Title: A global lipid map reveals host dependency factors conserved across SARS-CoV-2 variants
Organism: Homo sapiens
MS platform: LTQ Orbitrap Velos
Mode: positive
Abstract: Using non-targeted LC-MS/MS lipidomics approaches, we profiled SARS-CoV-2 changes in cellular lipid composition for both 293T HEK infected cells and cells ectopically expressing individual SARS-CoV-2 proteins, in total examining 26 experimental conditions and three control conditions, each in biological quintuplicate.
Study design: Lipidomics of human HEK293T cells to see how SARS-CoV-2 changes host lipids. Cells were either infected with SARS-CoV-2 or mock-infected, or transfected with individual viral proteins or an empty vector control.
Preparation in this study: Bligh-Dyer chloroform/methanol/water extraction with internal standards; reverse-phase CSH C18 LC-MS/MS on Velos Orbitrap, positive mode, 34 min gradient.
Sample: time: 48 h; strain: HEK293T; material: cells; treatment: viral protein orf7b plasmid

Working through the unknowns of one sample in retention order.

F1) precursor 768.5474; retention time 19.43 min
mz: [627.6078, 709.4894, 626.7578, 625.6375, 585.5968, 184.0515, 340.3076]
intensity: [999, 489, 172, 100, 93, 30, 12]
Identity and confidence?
The ion is C43H77NO8P+. What was isolated is the M+2 isotope of that ion.

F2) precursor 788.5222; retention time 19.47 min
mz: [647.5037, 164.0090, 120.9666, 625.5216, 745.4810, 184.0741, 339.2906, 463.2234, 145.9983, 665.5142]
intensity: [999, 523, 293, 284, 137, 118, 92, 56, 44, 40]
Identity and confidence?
Best ion formula, uncertain: C43H76NNaO8P+. Confidence 0.84.
Annotated peaks: 145.9983 C2H6NNaO3P+; 164.0090 C2H8NNaO4P+; 339.2906 C21H39O3+; 463.2234 C23H37NaO6P+; 625.5216 C41H69O4+; 745.4810 C41H71NaO8P+ loss of C2H5N

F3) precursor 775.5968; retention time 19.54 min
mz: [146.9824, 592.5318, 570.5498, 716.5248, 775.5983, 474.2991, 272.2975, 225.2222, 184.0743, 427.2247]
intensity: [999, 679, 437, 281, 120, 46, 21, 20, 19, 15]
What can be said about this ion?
Best ion formula, uncertain: C42H84N2O8P+. A better scan would help confirm this. Confidence 0.79.
Annotated peaks: 474.2991 C24H45NO6P+; 570.5498 C38H70N2O+•; 592.5318 C37H70NO4+; 716.5248 C39H75NO8P+ loss of C3H9N; 775.5983 C42H84N2O8P+ precursor

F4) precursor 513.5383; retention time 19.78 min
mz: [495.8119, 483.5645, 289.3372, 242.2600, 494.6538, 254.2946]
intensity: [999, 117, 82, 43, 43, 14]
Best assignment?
Reads as inorganic or metal-containing ion. A better scan would help confirm this. Confidence 0.78.

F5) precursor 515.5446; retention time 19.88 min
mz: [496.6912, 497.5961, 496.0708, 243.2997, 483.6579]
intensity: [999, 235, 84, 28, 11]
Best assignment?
Reads as inorganic or metal-containing ion. Confidence 0.65.

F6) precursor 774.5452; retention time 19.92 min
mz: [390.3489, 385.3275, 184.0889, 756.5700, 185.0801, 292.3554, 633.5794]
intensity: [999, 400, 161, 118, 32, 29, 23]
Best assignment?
Best ion formula, uncertain: C45H77NO7P+. A better scan would help confirm this.

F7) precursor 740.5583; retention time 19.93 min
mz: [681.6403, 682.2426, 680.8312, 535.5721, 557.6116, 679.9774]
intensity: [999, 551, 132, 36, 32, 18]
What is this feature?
Best ion formula, uncertain: C40H80NNaO7P+. A better scan would help confirm this. Much of the strong signal is not assigned to this ion.

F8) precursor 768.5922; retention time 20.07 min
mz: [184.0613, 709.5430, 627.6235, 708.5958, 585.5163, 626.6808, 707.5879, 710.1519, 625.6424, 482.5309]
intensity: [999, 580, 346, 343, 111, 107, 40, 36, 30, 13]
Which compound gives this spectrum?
Best ion formula, uncertain: C44H83NO7P+. A better scan would help confirm this. Confidence 0.76.
Annotated peaks: 184.0613 C8H10NO4+; 709.5430 C41H76NO6P+•

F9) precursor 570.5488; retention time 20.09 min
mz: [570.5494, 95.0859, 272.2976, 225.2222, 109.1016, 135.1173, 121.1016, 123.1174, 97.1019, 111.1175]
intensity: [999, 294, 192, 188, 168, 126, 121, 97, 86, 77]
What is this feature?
Low-mass fragments fit 135.1173 C10H15+, 123.1174 C9H15+, 121.1016 C9H13+, 111.1175 C8H15+, 109.1016 C8H13+, 97.1019 C7H13+, 95.0859 C7H11+.

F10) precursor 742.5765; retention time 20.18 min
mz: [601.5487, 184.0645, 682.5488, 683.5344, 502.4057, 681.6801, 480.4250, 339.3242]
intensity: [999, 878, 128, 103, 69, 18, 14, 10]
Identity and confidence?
Best ion formula, uncertain: C42H81NO7P+. A better scan would help confirm this. Confidence 0.78.

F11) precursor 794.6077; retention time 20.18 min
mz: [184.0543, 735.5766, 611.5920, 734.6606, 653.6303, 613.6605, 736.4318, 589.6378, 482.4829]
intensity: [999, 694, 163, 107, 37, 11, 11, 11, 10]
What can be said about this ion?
Best ion formula, uncertain: C46H85NO7P+. A better scan would help confirm this. Much of the strong signal is not assigned to this ion.

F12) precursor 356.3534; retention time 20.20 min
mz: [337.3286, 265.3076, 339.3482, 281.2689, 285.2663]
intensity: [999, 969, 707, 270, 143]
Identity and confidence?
The ion is C22H46NO2+.

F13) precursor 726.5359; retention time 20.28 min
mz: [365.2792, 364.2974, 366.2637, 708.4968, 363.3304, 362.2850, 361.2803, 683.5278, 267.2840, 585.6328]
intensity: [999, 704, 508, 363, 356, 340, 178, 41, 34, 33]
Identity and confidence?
Best ion formula, uncertain: C41H75NO7P+. What was isolated is the M+2 isotope of that ion.

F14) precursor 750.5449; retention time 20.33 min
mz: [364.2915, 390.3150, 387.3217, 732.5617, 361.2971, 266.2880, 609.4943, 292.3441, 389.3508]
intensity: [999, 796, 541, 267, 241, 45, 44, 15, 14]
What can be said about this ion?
The ion is C43H77NO7P+. A better scan would help confirm this.

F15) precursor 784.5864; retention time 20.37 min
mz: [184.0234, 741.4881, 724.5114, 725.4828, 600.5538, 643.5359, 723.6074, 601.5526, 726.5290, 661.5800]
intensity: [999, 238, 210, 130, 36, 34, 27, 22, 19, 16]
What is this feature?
Best ion formula, uncertain: C44H83NO8P+. A better scan would help confirm this.

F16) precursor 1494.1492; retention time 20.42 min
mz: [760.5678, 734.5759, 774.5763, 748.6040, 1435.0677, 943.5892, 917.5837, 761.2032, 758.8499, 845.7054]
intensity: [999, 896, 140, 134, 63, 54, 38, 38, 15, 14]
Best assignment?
Best ion formula, uncertain: C80H164N2NaO16P2+. This ion alone may not settle the call. Much of the strong signal is not assigned to this ion.

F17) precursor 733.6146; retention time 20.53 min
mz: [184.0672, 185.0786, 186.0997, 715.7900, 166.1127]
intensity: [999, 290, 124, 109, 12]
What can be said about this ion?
Best ion formula, uncertain: C41H84N2O6P+. What was isolated is the M+2 isotope of that ion.

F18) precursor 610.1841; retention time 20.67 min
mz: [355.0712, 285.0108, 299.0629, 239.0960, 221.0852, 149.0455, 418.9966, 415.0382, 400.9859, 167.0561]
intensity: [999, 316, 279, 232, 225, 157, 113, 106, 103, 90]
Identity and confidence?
Reads as siloxane background ion. Confidence 0.95.

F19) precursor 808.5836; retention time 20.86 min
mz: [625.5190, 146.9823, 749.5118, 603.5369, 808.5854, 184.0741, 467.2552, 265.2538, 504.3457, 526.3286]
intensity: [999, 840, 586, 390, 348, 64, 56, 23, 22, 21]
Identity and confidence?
Best ion formula, uncertain: C44H84NNaO8P+. Likely class: Glycerophospholipids. Confidence 0.64.
Annotated peaks: 146.9823 C2H5NaO4P+; 467.2552 C23H41NaO6P+; 603.5369 C39H71O4+; 749.5118 C41H75NaO8P+ loss of C3H9N; 808.5854 C44H84NNaO8P+ precursor

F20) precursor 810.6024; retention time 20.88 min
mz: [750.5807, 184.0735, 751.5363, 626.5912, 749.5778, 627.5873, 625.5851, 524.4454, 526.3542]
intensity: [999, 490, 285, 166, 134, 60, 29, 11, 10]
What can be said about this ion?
C46H85NO8P+; most likely C46H84NO8P as [M+H]+. No structure assigned. Likely class: Glycerophospholipids. Confidence 0.78.
Annotated peaks: 184.0735 C5H15NO4P+; 626.5912 C42H76NO2+; 627.5873 C39H80O3P+; 750.5807 C44H81NO6P+ loss of C2H4O2

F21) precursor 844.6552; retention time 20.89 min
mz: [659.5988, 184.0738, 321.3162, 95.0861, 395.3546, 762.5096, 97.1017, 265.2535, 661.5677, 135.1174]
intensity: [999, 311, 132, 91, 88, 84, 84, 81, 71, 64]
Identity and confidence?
Low-mass fragments fit 135.1174 C10H15+, 97.1017 C7H13+, 95.0861 C7H11+.

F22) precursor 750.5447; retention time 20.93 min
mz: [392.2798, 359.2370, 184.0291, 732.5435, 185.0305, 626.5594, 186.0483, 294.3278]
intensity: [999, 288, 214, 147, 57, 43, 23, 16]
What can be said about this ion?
Best ion formula, uncertain: C43H77NO7P+. Confidence 0.51.
Annotated peaks: 184.0291 C8H9O3P+•; 359.2370 C19H36O4P+; 392.2798 C23H38NO4+

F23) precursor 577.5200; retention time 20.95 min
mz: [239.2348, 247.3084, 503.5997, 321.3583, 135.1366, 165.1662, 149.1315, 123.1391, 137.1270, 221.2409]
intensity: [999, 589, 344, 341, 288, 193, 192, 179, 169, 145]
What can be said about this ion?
Best ion formula, uncertain: C37H69O4+. A better scan would help confirm this. Much of the strong signal is not assigned to this ion.

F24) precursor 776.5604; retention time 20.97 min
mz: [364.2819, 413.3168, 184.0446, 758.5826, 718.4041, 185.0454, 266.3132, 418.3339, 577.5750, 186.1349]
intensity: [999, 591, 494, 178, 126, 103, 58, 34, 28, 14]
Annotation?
Best ion formula, uncertain: C45H79NO7P+. A better scan would help confirm this.

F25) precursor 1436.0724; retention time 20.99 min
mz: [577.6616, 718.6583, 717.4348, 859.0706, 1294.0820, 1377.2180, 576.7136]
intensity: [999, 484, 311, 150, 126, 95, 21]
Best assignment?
Best ion formula, uncertain: C78H153N2O16P2+. This ion alone may not settle the call. Much of the strong signal is not assigned to this ion.

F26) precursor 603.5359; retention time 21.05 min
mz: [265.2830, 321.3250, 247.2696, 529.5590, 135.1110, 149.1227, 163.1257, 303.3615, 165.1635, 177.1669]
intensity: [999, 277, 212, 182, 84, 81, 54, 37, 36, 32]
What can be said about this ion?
Best ion formula, uncertain: C39H71O4+. A better scan would help confirm this. Much of the strong signal is not assigned to this ion.

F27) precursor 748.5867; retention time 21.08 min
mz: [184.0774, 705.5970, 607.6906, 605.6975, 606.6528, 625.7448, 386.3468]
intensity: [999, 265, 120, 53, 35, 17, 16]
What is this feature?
The ion is C41H83NO8P+.

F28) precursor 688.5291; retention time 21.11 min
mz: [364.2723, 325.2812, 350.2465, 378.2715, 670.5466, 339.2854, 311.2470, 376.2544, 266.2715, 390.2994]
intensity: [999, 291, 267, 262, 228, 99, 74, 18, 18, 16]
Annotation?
Best ion formula, uncertain: C38H75NO7P+. A better scan would help confirm this.

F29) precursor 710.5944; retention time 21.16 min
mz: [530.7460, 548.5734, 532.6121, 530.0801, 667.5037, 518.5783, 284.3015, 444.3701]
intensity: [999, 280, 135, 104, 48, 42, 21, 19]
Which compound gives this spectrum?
Best ion formula, uncertain: C42H80NO7+. Much of the strong signal is not assigned to this ion.

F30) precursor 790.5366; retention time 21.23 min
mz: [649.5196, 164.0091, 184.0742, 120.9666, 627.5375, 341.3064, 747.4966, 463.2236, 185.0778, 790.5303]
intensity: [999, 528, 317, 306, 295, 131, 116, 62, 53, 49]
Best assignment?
Best ion formula, uncertain: C43H78NNaO8P+. Likely class: Glycerophospholipids. A better scan would help confirm this. Confidence 0.78.
Annotated peaks: 164.0091 C2H8NNaO4P+; 341.3064 C21H41O3+; 463.2236 C23H37NaO6P+; 627.5375 C41H71O4+; 747.4966 C41H73NaO8P+ loss of C2H5N; 790.5303 C43H78NNaO8P+ precursor

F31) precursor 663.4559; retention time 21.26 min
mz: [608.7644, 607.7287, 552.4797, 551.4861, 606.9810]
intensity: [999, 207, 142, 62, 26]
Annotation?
The ion is C42H64O4P+. A better scan would help confirm this. Much of the strong signal is not assigned to this ion.

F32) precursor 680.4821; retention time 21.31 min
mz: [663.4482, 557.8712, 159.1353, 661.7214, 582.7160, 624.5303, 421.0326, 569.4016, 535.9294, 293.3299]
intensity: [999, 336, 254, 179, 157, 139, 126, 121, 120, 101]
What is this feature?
Best ion formula, uncertain: C42H67NO4P+. This ion alone may not settle the call.

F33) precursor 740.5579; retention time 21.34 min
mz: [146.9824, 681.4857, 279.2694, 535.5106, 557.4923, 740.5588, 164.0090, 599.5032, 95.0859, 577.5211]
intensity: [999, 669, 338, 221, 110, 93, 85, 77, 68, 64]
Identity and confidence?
C40H80NNaO7P+; most likely C40H80NO7P as [M+Na]+. No structure assigned. Likely class: Glycerophospholipids. Confidence 0.88.
Annotated peaks: 95.0859 C7H11+; 146.9824 C2H5NaO4P+; 164.0090 C2H8NNaO4P+; 279.2694 C19H35O+; 535.5106 C35H67O3+; 557.4923 C35H66NaO3+; 577.5211 C37H69O4+; 681.4857 C37H71NaO7P+ loss of C3H9N; 740.5588 C40H80NNaO7P+ precursor

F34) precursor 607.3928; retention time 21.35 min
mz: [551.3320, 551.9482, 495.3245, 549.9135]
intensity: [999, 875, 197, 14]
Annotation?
Best ion formula, uncertain: C38H56O4P+. A better scan would help confirm this.
